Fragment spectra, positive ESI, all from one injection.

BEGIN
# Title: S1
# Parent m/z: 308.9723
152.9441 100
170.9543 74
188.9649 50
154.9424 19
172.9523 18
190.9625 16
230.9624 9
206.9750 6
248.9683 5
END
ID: Likely inorganic or metal-containing ion. tR 0.5 min.

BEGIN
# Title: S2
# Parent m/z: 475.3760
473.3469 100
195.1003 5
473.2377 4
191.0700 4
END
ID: Ion formula C28H52NaO4+; adduct and structure open. A better scan would help confirm this. Some main peaks are unassigned, so the spectrum may be mixed. tR 6.9 min.

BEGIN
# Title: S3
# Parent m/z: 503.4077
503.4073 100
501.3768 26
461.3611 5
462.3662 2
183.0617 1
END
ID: Best ion formula, uncertain: C30H56NaO4+. A better scan would help confirm this. tR 7.3 min.

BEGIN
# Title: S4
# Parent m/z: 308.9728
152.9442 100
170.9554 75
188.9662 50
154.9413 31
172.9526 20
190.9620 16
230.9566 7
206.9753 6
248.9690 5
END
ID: Likely inorganic or metal-containing ion. tR 0.3 min.

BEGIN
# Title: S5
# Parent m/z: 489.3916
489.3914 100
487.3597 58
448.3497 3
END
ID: Ion formula C29H54NaO4+; adduct and structure open. This ion alone may not settle the call. tR 7.0 min.

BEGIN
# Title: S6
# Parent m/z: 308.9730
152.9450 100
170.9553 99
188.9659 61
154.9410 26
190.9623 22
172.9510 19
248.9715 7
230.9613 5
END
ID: Likely inorganic or metal-containing ion. tR 0.3 min.

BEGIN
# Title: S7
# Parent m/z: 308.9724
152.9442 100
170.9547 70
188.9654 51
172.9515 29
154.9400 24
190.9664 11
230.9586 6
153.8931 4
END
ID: Likely inorganic or metal-containing ion. tR 0.6 min.

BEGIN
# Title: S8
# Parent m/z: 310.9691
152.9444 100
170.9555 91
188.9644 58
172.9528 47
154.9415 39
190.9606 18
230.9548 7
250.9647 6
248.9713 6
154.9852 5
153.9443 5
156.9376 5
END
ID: Likely inorganic or metal-containing ion. tR 0.4 min.

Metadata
Mass spectrometer: maXis
Preparation in this study: Chemically synthesized acyl ester mixtures; LC-MS/MS on Bruker maXis HD Q-ToF, Kinetex polar C18 column, water/acetonitrile with 0.1% formic acid gradient, positive mode.
Material: synthetic acyl ester mixture with fatty acid C24:0
Method: LC-MS/MS, maXis Q-ToF, positive mode
Run type: standard
Title: Synthetic mixtures of acyl esters
Repository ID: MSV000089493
